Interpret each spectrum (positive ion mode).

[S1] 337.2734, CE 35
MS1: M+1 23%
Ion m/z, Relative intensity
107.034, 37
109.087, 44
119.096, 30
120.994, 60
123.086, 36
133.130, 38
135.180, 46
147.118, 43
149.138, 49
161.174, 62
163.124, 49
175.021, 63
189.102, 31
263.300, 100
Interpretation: Tentative composition C21H37O3+. Some main peaks are unassigned, so the spectrum may be mixed. RT 4696 s.

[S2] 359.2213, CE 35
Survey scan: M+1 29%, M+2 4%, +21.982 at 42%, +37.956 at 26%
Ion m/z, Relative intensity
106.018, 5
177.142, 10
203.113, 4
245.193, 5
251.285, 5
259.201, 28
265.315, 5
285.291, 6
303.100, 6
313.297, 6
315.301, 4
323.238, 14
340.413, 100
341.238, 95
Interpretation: Tentative composition C22H31O4+. A better scan would help confirm this. Some main peaks are unassigned, so the spectrum may be mixed. RT 4696 s.

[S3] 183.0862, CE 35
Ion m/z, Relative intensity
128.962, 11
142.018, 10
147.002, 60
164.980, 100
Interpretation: Tentative composition C6H15O6+. Some main peaks are unassigned, so the spectrum may be mixed. RT 4322 s.

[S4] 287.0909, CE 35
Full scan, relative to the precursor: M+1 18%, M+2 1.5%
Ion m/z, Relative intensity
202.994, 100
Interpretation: Tentative composition C16H15O5+. A better scan would help confirm this. Some main peaks are unassigned, so the spectrum may be mixed. RT 4525 s.

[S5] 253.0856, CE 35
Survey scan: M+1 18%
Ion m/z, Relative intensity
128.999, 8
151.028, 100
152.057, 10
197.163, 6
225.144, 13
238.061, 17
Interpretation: Tentative composition C16H13O3+. A better scan would help confirm this. RT 4462 s.

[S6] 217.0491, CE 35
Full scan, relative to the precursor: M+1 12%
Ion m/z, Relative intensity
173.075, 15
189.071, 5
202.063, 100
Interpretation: Tentative composition C12H9O4+. A better scan would help confirm this. Some main peaks are unassigned, so the spectrum may be mixed. RT 4292 s.

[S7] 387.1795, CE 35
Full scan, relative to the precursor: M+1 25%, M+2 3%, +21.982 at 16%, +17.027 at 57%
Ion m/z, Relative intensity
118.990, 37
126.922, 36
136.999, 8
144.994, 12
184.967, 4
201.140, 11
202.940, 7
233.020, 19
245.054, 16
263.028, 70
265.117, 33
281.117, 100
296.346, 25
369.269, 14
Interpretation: Tentative composition C22H27O6+. Some main peaks are unassigned, so the spectrum may be mixed. RT 4356 s.

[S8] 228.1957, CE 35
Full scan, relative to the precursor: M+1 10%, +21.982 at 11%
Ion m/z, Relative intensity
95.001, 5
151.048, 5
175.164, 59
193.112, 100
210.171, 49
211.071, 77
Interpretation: Tentative composition C13H26NO2+. A better scan would help confirm this. Some main peaks are unassigned, so the spectrum may be mixed. RT 4226 s.

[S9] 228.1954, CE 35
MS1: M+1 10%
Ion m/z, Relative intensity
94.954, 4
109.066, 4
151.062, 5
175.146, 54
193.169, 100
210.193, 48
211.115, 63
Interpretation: Tentative composition C13H26NO2+. A better scan would help confirm this. Some main peaks are unassigned, so the spectrum may be mixed. RT 4205 s.

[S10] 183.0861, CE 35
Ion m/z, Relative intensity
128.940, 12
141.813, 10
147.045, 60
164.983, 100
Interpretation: Tentative composition C6H15O6+. Some main peaks are unassigned, so the spectrum may be mixed. RT 4445 s.

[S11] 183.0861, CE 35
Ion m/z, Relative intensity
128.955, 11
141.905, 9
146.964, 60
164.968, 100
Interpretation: Tentative composition C6H15O6+. Some main peaks are unassigned, so the spectrum may be mixed. RT 4258 s.

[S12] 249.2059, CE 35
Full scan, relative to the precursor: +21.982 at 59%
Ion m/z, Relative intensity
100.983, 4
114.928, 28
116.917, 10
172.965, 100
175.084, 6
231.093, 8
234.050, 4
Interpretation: Reads as inorganic or metal-containing ion. RT 4352 s.

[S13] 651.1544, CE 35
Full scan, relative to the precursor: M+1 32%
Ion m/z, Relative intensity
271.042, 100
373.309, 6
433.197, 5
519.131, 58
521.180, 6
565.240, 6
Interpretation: Ion formula C29H31O17+; adduct and structure open. A better scan would help confirm this. RT 4243 s.

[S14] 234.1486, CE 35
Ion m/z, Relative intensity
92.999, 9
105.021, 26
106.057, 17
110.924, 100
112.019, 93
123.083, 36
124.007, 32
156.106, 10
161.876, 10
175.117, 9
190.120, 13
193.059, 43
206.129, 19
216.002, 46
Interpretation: Tentative composition C14H20NO2+. Some main peaks are unassigned, so the spectrum may be mixed. RT 4728 s.

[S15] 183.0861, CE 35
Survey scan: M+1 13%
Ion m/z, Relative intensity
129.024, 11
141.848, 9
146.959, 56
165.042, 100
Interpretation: Tentative composition C6H15O6+. Some main peaks are unassigned, so the spectrum may be mixed. RT 4167 s.

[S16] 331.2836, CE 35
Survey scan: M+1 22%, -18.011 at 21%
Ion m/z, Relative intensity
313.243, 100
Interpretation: Tentative composition C19H39O4+. A better scan would help confirm this. Some main peaks are unassigned, so the spectrum may be mixed. RT 4742 s.

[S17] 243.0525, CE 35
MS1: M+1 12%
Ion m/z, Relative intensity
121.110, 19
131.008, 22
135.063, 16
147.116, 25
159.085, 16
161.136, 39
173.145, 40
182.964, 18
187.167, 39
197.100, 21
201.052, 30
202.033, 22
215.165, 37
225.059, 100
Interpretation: Not annotated. RT 4313 s.

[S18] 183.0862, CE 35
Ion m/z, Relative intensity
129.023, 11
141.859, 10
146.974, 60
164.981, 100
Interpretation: Reads as inorganic or metal-containing ion. RT 4624 s.

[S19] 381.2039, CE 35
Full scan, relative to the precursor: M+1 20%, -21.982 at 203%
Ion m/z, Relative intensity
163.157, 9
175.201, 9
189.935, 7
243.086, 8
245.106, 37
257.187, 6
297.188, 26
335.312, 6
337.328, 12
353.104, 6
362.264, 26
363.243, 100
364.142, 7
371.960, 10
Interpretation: Tentative composition C22H30NaO4+. Another ion of the same compound would help confirm this. Some main peaks are unassigned, so the spectrum may be mixed. RT 4701 s.

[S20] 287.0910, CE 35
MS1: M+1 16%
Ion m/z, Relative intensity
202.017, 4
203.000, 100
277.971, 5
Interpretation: Tentative composition C16H15O5+. A better scan would help confirm this. Some main peaks are unassigned, so the spectrum may be mixed. RT 4641 s.

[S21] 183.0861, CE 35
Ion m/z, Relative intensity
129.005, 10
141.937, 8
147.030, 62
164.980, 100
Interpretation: Tentative composition C6H15O6+. A better scan would help confirm this. Some main peaks are unassigned, so the spectrum may be mixed. RT 4680 s.

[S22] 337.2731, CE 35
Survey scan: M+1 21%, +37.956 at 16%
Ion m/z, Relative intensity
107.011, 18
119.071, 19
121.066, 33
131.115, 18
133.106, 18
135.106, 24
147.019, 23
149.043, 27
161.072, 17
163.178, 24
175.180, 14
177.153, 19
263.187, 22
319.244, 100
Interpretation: Low-mass fragments fit 121.066 C8H9O+, 119.071 C5H11O3+. RT 4780 s.

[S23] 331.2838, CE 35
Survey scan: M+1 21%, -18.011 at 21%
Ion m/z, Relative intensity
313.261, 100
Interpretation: Tentative composition C19H39O4+. A better scan would help confirm this. Some main peaks are unassigned, so the spectrum may be mixed. RT 4745 s.

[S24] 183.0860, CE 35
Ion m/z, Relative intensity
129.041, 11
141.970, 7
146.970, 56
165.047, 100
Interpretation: Tentative composition C6H15O6+. A better scan would help confirm this. Some main peaks are unassigned, so the spectrum may be mixed. RT 4422 s.

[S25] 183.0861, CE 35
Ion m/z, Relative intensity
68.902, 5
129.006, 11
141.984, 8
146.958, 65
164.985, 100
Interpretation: Tentative composition C6H15O6+. A better scan would help confirm this. Some main peaks are unassigned, so the spectrum may be mixed. RT 4115 s.

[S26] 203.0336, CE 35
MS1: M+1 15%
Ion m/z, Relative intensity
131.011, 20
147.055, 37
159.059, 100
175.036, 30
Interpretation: Tentative composition C11H7O4+. Possibly formed in the source. Some main peaks are unassigned, so the spectrum may be mixed. RT 4513 s.

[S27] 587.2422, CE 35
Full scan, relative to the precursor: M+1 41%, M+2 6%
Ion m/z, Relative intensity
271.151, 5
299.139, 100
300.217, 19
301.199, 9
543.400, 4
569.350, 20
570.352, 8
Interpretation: Candidate ion formulas, none certain: C30H39N2O8S+, score 0.11. RT 4108 s.

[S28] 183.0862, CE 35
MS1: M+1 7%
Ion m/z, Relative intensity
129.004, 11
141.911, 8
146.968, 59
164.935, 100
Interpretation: Tentative composition C6H15O6+. Some main peaks are unassigned, so the spectrum may be mixed. RT 4137 s.

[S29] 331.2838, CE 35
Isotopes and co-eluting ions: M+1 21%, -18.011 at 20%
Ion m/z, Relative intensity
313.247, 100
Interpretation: Tentative composition C19H39O4+. A better scan would help confirm this. Some main peaks are unassigned, so the spectrum may be mixed. RT 4747 s.

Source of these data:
Listed for the study as a whole: Petroselinum crispum, blank sample
Mass spectrometer: LTQ-FT (Thermo Fisher Scientific)
This injection: treatment: cultivation shelf grown, 15N labeled; cultivar: Paramount; organism: Petroselinum crispum; tissue: shoot
Dataset: LC-MS analysis of parsley
